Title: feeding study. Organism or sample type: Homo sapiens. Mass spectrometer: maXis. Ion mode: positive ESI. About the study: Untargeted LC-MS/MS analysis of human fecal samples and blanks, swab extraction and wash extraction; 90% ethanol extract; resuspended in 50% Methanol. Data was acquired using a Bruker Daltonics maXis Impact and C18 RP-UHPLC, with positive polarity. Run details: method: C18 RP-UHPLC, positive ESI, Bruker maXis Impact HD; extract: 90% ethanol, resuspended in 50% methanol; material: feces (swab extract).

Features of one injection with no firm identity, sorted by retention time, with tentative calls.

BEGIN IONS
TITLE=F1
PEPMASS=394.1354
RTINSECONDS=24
122.058 10
123.043 14
136.040 19 C7H6NO2+
150.055 53 C8H8NO2+
151.040 73 C8H7O3+
152.069 10
178.051 35 C9H8NO3+
179.035 100 C9H7O4+
182.044 21 C8H8NO4+
196.061 58 C9H10NO4+
197.045 12 C9H9O5+
214.069 12
220.060 9
238.071 17
274.094 13 C11H16NO7+
316.104 10 C13H18NO8+
334.113 10 C13H20NO9+
358.114 10 C15H20NO9+
END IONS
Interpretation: [M+H]+ of C15H23NO11; a weak lead is CC(=O)NC1C(O)CC(O)(C(=O)O)OC1C(OC(C)=O)C(O)COC(C)=O or something close to it. Estimated probability 0.50.
Ranked candidates for C15H23NO11 [M+H]+: CC(=O)NC1C(O)CC(O)(C(=O)O)OC1C(OC(C)=O)C(O)COC(C)=O, p=0.37; CC(=O)NC1C(O)CC(O)(C(=O)O)OC1C(O)C(COC(C)=O)OC(C)=O, p=0.14; CC(=O)NC(C(O)CC(=O)C(=O)O)C(O)C(OC(C)=O)C(O)COC(C)=O, p=0.06; CC(=O)NC(C(O)CC(=O)C(=O)O)C(O)C(O)C(COC(C)=O)OC(C)=O, p=0.04; none of these, p=0.39

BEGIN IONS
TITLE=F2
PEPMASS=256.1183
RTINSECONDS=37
84.083 8 C5H10N+
98.063 7
121.102 5 C9H13+
123.080 10
125.021 5
125.070 9
126.054 83 C6H8NO2+
131.003 14
142.984 6
164.071 11 C9H10NO2+
167.120 27
177.102 6
192.101 30 C11H14NO2+
195.113 32
208.103 5
210.111 100 C11H16NO3+
211.115 5
256.118 47 C12H18NO5+ (precursor)
END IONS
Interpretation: Best ion formula, uncertain: C12H18NO5+. Estimated probability 0.67.

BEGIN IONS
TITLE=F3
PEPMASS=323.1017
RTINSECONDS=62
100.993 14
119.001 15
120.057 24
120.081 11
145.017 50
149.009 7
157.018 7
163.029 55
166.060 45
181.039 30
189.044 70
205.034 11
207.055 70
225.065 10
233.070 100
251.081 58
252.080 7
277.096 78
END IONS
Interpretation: Likely metal adduct ion. Estimated probability 0.55.

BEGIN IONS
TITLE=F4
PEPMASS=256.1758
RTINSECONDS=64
89.060 100 C4H9O2+
90.064 11
125.096 5 C8H13O+
126.043 8
131.002 13
133.087 49 C6H13O3+
135.051 5
137.096 10 C9H13O+
139.050 9
148.056 9
149.016 5
163.030 4
177.113 15 C8H17O4+
195.122 5 C8H19O5+
239.151 10 C10H23O6+
END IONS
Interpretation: Likely pentaethylene glycol, OCCOCCOCCOCCOCCO (C10H22O6, [M+NH4]+). Class: Organooxygen compounds. Estimated probability 0.84.
Ranked candidates for C10H22O6 [M+NH4]+: pentaethylene glycol, OCCOCCOCCOCCOCCO, p=0.84; none of these, p=0.16

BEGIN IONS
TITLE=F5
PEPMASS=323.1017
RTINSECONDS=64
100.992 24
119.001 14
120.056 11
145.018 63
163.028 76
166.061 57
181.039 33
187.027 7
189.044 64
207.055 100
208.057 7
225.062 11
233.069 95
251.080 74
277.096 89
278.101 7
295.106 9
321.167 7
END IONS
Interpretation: Likely metal adduct ion. Estimated probability 0.55.

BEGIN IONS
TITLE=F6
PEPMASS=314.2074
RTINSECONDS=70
100.992 10
105.035 10 C7H5O+
107.085 7 C8H11+
110.072 100 C5H8N3+
111.046 6 C6H7O2+
111.075 6
137.098 6 C9H13O+
149.060 10 C9H9O2+
156.076 23 C6H10N3O2+
163.027 7
175.026 6
181.087 7 C10H13O3+
189.042 11
223.094 7
268.202 40 C14H26N3O2+
269.196 9
311.177 6
314.209 27 C15H28N3O4+ (precursor)
END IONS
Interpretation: Best ion formula, uncertain: C15H28N3O4+. Estimated probability 0.85.

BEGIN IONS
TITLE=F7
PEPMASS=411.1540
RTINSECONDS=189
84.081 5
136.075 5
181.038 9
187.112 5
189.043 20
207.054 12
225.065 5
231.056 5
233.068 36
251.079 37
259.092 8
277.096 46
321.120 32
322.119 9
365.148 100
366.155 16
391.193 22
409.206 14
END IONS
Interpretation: Neutral losses: CH2O2 to 365.148. Tentative formulas, best first: C22H23N2O6+, score 0.56. If right, neutral C22H22N2O6, [M+H]+. Assuming C22H23N2O6+: peaks explained: 365.148 C21H21N2O4+, 277.096 C17H13N2O2+, 259.092 C10H15N2O6+, 225.065 C13H9N2O2+, 187.112 C13H15O+, 136.075 C8H10NO+, 84.081 C5H10N+. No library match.

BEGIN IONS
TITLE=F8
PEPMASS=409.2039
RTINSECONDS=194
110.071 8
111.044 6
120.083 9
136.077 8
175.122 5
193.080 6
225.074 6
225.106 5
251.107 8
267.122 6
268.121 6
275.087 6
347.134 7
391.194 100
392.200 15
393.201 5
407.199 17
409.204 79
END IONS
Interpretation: Neutral losses: H2O to 391.194. No confident formula. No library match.

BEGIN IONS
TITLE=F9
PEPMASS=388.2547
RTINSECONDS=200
89.060 98 C4H9O2+
133.086 100 C6H13O3+
134.089 7
161.065 8
177.112 29 C8H17O4+
183.078 16
205.091 76
371.228 9 C16H35O9+
END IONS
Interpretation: Likely Octaethylene glycol, OCCOCCOCCOCCOCCOCCOCCOCCO (C16H34O9, [M+NH4]+). Class: Organooxygen compounds. Estimated probability 0.83.
Ranked candidates for C16H34O9 [M+NH4]+: Octaethylene glycol, OCCOCCOCCOCCOCCOCCOCCOCCO, p=0.83; none of these, p=0.17

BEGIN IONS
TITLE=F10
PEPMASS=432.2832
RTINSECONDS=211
87.045 5 C4H7O2+
89.061 95 C4H9O2+
90.065 4
133.087 100 C6H13O3+
134.090 5
177.113 30 C8H17O4+
207.114 21
227.105 5 C15H15O2+
415.256 12 C18H39O10+
END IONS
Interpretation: Best ion formula, uncertain: C18H42NO10+. This ion alone may not settle the call. Estimated probability 0.72.

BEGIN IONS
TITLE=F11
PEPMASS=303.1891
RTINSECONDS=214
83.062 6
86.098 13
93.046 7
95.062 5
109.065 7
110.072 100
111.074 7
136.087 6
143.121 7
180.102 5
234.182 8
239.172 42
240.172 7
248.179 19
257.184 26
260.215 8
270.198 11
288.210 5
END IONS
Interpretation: Neutral losses: CH2O2 to 257.184, CH2O2 + H2O to 239.172. Fragments with one fitting formula: 86.098 C5H12N+, 83.062 C4H7N2+. No confident formula. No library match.

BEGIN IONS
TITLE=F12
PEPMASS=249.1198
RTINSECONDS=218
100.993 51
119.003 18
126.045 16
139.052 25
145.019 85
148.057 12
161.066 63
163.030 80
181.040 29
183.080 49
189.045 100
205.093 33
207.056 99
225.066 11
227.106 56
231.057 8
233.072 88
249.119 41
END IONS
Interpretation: Probably not a sample metabolite as such: calcium adduct ion, CaC10H24NOCl+. Estimated probability 0.53.

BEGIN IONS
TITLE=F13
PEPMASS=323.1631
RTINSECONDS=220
124.077 22 C7H10NO+
136.077 39 C8H10NO+
164.073 100 C9H10NO2+
165.076 8
182.084 13 C9H12NO3+
END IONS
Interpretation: Best ion formula, uncertain: C16H23N2O5+. Estimated probability 0.51.

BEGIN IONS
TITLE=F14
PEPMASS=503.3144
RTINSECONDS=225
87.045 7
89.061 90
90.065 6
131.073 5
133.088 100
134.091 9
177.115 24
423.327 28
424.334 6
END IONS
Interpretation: Fragments with one fitting formula: 89.061 C4H9O2+, 87.045 C4H7O2+. Often a marker: 89.061 (polyethylene glycol unit); isomers are possible. No confident formula. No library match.

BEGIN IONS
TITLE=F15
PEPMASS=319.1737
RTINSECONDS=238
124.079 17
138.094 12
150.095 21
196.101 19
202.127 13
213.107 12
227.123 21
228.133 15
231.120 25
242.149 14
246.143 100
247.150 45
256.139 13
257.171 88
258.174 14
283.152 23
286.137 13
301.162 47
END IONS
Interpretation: Neutral losses: H2O to 301.162, 2 H2O to 283.152. No confident formula. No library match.

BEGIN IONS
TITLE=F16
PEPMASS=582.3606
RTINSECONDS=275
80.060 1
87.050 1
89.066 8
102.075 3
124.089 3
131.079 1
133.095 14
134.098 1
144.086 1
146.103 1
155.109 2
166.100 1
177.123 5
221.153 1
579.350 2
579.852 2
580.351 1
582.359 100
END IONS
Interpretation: Best ion formula, uncertain: C31H52NO9+. This scan alone may not settle the call.

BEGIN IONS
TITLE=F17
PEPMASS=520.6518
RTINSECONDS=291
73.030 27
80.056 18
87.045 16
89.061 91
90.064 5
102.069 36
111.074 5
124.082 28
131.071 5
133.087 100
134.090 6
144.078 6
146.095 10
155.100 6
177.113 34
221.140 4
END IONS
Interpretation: Fragments with one fitting formula: 89.061 C4H9O2+, 87.045 C4H7O2+, 73.030 C3H5O2+. Often a marker: 89.061 (polyethylene glycol unit); isomers are possible. No confident formula. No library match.

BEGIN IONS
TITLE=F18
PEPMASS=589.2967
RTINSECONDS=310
133.084 5
299.137 22
333.181 7
346.189 13
348.204 24
349.208 6
392.194 15
405.201 9 C21H29N2O6+
406.209 21
407.213 5
421.233 20
422.236 6
447.213 7 C30H27N2O2+
464.214 100
465.221 80 C30H29N2O3+
466.228 70
467.232 15
589.297 27 C33H41N4O6+ (precursor)
END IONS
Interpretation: C33H41N4O6+; most likely C33H40N4O6 as [M+H]+. No structure assigned. Class: Tetrapyrroles and derivatives. Estimated probability 0.87.
Ranked candidates for C33H40N4O6 [M+H]+: CC=C1C(=CC2=NC(=Cc3[nH]c(CC4NC(=O)C(CC)=C4C)c(C)c3CCC(=O)O)C(CCC(=O)O)=C2C)NC(=O)C1C (in silico), p=0.13; none of these, p=0.87

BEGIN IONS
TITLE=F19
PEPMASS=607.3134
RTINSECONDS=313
87.045 9 C4H7O2+
89.060 36
124.081 12
133.086 52
148.076 27 C9H10NO+
166.087 100 C9H12NO2+
167.090 12
177.113 19
180.102 55 C10H14NO2+
273.161 18 C16H21N2O2+
287.142 11
291.171 28 C16H23N2O3+
299.141 14
301.156 12
303.169 21
305.150 12 C16H21N2O4+
462.205 8
480.212 13 C26H30N3O6+
END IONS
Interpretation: C33H43N4O7+; most likely C33H42N4O7 as [M+H]+. No structure assigned. Class: Tetrapyrroles and derivatives. Estimated probability 0.87.

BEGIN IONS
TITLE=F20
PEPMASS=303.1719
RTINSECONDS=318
124.076 8 C7H10NO+
148.076 8 C9H10NO+
166.087 10 C9H12NO2+
180.103 4 C10H14NO2+
213.105 4 C13H13N2O+
214.112 7
215.119 21 C13H15N2O+
215.155 6 C14H19N2+
226.124 7 C15H16NO+
227.120 6 C14H15N2O+
228.127 12
229.134 9 C14H17N2O+
230.142 12
231.149 4 C14H19N2O+
243.151 100 C15H19N2O+
244.154 15
303.172 21 C17H23N2O3+ (precursor)
END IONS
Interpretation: [M+H]+ of C17H22N2O3; a weak lead is CCC1=C(C)C(=O)NC1=Cc1[nH]c(C)c(CCC(=O)O)c1C or something close to it. Class: Tetrapyrroles and derivatives. Estimated probability 0.52.
Ranked candidates for C17H22N2O3 [M+H]+: CCC1=C(C)C(=O)NC1=Cc1[nH]c(C)c(CCC(=O)O)c1C, p=0.20; CCC1=C(CC)C(=Cc2[nH]cc(CCC(=O)O)c2C)NC1=O, p=0.04; CCC1=C(C)C(=O)NC1=Cc1cc(C)c(CCCC(=O)O)[nH]1, p=0.03; none of these, p=0.73

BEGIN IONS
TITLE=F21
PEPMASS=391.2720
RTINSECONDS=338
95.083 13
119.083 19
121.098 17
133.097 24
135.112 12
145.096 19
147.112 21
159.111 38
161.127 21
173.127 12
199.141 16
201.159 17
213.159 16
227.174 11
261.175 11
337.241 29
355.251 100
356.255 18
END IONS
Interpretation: Neutral losses: 2 H2O to 355.251, 3 H2O to 337.241. Fragments with one fitting formula: 147.112 C6H15N2O2+. No confident formula. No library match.

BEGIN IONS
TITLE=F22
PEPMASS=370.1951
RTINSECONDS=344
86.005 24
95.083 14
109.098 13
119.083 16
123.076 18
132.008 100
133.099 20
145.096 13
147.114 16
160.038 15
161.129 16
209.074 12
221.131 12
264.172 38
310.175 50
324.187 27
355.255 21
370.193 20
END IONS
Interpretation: Neutral losses: C2H4O2 to 310.175. No confident formula. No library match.

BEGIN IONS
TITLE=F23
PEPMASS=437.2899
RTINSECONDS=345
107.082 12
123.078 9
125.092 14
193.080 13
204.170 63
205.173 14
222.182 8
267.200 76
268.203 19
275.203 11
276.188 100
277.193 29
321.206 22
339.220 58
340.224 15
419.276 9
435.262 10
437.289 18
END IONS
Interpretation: No confident formula. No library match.

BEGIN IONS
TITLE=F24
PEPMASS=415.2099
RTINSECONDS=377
97.066 7 C6H9O+
99.045 8 C5H7O2+
107.087 18 C8H11+
111.043 9 C6H7O2+
119.086 100 C9H11+
120.093 7
123.042 16
123.081 7
135.081 18 C9H11O+
157.019 6
159.118 7 C12H15+
161.132 8 C12H17+
197.079 6
209.078 9
223.094 6
255.121 8
267.128 7
413.283 8
END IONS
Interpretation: Best ion formula, uncertain: C24H31O6+. Estimated probability 0.76.

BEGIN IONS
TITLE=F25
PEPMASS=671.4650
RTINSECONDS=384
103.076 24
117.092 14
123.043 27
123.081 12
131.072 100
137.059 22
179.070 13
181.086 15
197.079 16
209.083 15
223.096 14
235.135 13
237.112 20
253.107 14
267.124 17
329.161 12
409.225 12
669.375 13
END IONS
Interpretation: Tentative formulas, best first: C37H68O8P+, score 0.35. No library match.
